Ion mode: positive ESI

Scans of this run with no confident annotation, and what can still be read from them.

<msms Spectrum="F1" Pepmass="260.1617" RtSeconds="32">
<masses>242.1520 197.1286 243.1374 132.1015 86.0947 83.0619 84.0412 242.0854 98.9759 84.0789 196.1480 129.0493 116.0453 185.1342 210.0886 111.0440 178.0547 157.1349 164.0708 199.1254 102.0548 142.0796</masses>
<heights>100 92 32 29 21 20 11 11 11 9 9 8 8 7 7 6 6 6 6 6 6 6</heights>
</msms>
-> Ion formula C11H22N3O4+; adduct and structure open. A better scan would help confirm this.

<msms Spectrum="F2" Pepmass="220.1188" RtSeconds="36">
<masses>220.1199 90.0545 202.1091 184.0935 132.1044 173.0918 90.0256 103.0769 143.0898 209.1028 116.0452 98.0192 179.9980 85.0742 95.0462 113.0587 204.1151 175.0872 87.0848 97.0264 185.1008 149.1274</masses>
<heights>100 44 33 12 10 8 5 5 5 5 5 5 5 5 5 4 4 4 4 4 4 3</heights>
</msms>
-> Neutral losses: H2O to 202.1091. Small ions: 90.0545 C3H8NO2+.

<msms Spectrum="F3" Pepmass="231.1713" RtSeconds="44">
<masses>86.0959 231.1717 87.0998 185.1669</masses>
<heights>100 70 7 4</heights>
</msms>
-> Likely formula C11H22N2O3 ([M+H]+, ion C11H23N2O3+). Likely class: Carboxylic acids and derivatives. A better scan would help confirm this. Estimated probability 0.92.
Possible structures for C11H22N2O3 [M+H]+ (probability): CCCCNCC(=O)NC(C(=O)O)C(C)C, p=30% | Leucylvaline, CC(C)CC(N)C(=O)NC(C(=O)O)C(C)C, p=11% | H-Ile-Val-OH, CCC(C)C(N)C(=O)NC(C(=O)O)C(C)C, p=6% | Valylleucine, CC(C)CC(NC(=O)C(N)C(C)C)C(=O)O, p=4% | none of these, p=49%
Assigned peaks: 231.1717: C11H23N2O3+ precursor | 86.0959: C5H12N+

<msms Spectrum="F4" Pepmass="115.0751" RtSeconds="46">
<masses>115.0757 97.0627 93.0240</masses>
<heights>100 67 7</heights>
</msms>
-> Ion formula C6H11O2+; adduct and structure open. A better scan would help confirm this.

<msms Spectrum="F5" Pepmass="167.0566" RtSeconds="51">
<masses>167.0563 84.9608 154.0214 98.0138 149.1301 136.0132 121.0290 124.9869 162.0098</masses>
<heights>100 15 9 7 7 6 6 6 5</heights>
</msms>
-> Best ion formula, uncertain: C6H7N4O2+. A better scan would help confirm this.

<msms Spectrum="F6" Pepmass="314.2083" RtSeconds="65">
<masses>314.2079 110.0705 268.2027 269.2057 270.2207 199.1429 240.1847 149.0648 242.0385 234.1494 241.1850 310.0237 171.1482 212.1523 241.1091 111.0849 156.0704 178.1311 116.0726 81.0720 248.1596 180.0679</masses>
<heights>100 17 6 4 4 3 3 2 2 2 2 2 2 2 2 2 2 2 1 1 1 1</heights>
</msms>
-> Best ion formula, uncertain: C15H28N3O4+. A better scan would help confirm this. Estimated probability 0.67.
Possible structures for C15H27N3O4 [M+H]+ (probability): Val-Pro-Val, CC(C)C(N)C(=O)N1CCCC1C(=O)NC(C(=O)O)C(C)C, p=21% | none of these, p=79%
Assigned peaks: 314.2079: C15H28N3O4+ precursor | 268.2027: C14H26N3O2+ (CH2O2 lost) | 248.1596: C10H22N3O4+ (C5H6 lost) | 234.1494: C14H20NO2+ (CH8N2O2 lost) | 199.1429: C10H19N2O2+ | 171.1482: C9H19N2O+ | 110.0705: C5H8N3+

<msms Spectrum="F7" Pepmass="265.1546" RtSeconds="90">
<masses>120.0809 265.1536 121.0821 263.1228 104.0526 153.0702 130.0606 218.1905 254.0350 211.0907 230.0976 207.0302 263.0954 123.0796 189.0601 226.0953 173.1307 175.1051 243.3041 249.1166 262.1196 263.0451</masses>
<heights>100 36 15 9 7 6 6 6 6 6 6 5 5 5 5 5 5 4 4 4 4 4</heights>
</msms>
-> Likely formula C14H20N2O3 ([M+H]+, ion C14H21N2O3+). Estimated probability 0.75.
Possible structures for C14H20N2O3 [M+H]+ (probability): Phenylalanylvaline, CC(C)C(NC(=O)C(N)Cc1ccccc1)C(=O)O, p=31% | none of these, p=69%
Assigned peaks: 265.1536: C14H21N2O3+ precursor | 153.0702: C12H9+ | 123.0796: C8H11O+ | 120.0809: C8H10N+

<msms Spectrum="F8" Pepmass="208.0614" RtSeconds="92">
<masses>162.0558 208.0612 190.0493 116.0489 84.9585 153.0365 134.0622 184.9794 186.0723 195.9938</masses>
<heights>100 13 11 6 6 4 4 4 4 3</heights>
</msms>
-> Likely formula C10H9NO4 ([M+H]+, ion C10H10NO4+). Estimated probability 0.88.
Assigned peaks: 208.0612: C10H10NO4+ precursor | 190.0493: C10H8NO3+ (H2O lost) | 162.0558: C9H8NO2+ (CH2O2 lost) | 116.0489: C8H6N+ (C2H4O4 lost)

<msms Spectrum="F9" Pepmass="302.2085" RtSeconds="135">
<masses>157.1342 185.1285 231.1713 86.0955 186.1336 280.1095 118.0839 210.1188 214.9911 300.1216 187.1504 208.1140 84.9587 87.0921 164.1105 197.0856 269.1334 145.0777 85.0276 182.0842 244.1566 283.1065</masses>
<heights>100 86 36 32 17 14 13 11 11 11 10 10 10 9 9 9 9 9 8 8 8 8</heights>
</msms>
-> Likely formula C14H27N3O4 ([M+H]+, ion C14H28N3O4+). Estimated probability 0.84.
Possible structures for C14H27N3O4 [M+H]+ (probability): Ala-Ile-Val, CCC(C)C(NC(=O)C(C)N)C(=O)NC(C(=O)O)C(C)C, p=34% | Ile-Ala-Val, CCC(C)C(N)C(=O)NC(C)C(=O)NC(C(=O)O)C(C)C, p=12% | Ala-Leu-Val, CC(C)CC(NC(=O)C(C)N)C(=O)NC(C(=O)O)C(C)C, p=10% | none of these, p=44%
Assigned peaks: 231.1713: C11H23N2O3+ (C3H5NO lost) | 185.1285: C9H17N2O2+ | 157.1342: C8H17N2O+ | 87.0921: C4H11N2+ | 86.0955: C5H12N+ | 85.0276: C4H5O2+

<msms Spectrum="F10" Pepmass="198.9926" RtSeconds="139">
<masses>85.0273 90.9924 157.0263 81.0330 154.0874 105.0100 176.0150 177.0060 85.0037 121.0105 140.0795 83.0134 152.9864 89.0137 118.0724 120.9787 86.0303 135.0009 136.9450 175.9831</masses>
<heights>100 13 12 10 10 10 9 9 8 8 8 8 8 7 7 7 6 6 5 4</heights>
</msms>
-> Formula candidates: C5H3N4O3S+ 0.10. Small ions: 83.0134 C4H3O2+.

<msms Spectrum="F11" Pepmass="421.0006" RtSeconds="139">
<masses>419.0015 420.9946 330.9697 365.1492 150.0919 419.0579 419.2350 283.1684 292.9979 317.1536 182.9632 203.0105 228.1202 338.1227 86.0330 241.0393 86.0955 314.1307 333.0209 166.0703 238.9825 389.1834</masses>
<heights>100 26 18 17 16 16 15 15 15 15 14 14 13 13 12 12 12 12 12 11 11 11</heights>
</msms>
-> Small ions: 150.0919 C9H12NO+, 86.0955 C5H12N+.

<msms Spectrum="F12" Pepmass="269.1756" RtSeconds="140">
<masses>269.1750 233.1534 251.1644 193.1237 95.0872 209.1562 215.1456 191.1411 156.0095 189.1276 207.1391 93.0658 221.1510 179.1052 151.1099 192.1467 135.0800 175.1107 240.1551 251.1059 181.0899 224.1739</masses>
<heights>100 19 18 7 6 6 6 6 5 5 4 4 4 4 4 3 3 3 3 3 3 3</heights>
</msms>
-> Ion formula C15H25O4+; adduct and structure open.

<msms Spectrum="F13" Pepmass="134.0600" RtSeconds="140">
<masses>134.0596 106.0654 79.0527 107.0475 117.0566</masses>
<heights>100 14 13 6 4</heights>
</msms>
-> Ion formula C8H8NO+; adduct and structure open. A better scan would help confirm this.

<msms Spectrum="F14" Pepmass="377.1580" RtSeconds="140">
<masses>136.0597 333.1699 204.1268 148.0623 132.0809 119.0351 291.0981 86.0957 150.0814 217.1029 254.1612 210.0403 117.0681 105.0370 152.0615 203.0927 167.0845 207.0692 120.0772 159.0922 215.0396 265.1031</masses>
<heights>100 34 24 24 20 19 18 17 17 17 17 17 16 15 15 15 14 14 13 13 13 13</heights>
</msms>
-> Small ions: 132.0809 C9H10N+, 86.0957 C5H12N+. Often a marker: 86.0957 (leucine or isoleucine immonium); isomers are possible.

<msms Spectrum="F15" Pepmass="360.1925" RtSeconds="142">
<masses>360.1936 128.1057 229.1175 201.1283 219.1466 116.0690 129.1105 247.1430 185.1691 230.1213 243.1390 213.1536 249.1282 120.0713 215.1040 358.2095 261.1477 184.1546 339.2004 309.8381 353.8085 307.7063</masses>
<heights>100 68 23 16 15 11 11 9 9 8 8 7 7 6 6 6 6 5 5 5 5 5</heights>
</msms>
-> Best ion formula, uncertain: C19H26N3O4+.

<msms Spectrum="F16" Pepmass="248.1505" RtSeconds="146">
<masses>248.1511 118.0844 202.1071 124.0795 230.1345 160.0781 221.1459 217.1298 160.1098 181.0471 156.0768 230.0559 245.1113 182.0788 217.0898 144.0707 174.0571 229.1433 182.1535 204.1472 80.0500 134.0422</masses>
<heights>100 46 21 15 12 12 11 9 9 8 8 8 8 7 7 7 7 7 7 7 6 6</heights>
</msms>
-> Not annotated.

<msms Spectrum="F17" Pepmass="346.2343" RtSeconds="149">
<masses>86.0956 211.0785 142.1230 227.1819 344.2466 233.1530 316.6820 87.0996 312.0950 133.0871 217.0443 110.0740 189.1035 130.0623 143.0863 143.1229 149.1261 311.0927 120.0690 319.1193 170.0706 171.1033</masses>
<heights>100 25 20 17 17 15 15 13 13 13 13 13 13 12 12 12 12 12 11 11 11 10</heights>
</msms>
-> Small ions: 143.0863 C11H11+, 142.1230 C8H16NO+, 86.0956 C5H12N+. Often a marker: 86.0956 (leucine or isoleucine immonium); isomers are possible.

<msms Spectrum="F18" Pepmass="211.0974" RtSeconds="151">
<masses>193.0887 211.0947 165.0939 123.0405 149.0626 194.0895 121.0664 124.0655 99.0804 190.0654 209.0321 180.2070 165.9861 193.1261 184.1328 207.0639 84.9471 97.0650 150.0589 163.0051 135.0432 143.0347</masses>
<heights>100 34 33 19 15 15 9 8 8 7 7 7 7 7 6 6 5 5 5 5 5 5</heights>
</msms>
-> Likely formula C11H14O4 ([M+H]+, ion C11H15O4+).

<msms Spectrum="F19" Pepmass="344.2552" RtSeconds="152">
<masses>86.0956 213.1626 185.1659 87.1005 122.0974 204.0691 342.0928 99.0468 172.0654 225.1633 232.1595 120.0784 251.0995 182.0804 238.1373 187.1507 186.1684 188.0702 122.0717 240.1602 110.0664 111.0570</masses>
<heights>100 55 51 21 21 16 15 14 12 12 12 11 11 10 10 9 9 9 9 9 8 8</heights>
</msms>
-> Best ion formula, uncertain: C17H34N3O4+. A better scan would help confirm this. Estimated probability 0.77.
Possible structures for C17H33N3O4 [M+H]+ (probability): Val-Ile-Ile, CCC(C)C(NC(=O)C(NC(=O)C(N)C(C)C)C(C)CC)C(=O)O, p=17% | Val-Ile-Leu, CCC(C)C(NC(=O)C(N)C(C)C)C(=O)NC(CC(C)C)C(=O)O, p=9% | Leu-Val-Ile, CCC(C)C(NC(=O)C(NC(=O)C(N)CC(C)C)C(C)C)C(=O)O, p=3% | none of these, p=71%
Assigned peaks: 240.1602: C13H22NO3+ | 213.1626: C16H21+ | 188.0702: C11H10NO2+ | 185.1659: C10H21N2O+ | 182.0804: C9H12NO3+ | 122.0974: C8H12N+ | 122.0717: C6H8N3+ | 86.0956: C5H12N+

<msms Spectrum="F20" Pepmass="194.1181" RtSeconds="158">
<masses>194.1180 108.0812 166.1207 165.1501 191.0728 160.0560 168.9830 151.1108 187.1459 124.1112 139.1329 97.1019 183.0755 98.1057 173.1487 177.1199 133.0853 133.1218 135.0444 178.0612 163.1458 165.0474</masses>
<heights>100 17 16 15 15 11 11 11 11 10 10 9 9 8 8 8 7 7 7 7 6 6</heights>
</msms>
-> Likely formula C11H15NO2 ([M+H]+, ion C11H16NO2+).

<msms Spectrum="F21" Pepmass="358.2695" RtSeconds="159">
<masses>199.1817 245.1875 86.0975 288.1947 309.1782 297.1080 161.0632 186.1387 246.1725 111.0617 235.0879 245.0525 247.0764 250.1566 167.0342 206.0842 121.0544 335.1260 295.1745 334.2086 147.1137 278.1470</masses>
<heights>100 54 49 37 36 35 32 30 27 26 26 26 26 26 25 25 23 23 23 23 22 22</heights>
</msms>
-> Ion formula C18H36N3O4+; adduct and structure open. A better scan would help confirm this. Some main peaks are unassigned, so the spectrum may be mixed.

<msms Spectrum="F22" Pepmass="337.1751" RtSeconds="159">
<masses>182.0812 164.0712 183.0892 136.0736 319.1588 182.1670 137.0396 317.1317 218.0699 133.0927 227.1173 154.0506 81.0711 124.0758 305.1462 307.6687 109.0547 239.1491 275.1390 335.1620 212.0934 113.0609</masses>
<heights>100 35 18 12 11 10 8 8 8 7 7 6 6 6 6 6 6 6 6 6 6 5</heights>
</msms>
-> Likely formula C17H24N2O5 ([M+H]+, ion C17H25N2O5+). A better scan would help confirm this. Estimated probability 0.71.
Assigned peaks: 275.1390: C15H19N2O3+ (C2H6O2 lost) | 227.1173: C14H15N2O+ | 183.0892: C9H13NO3+• | 182.0812: C9H12NO3+ | 164.0712: C9H10NO2+ | 154.0506: C7H8NO3+ | 124.0758: C7H10NO+
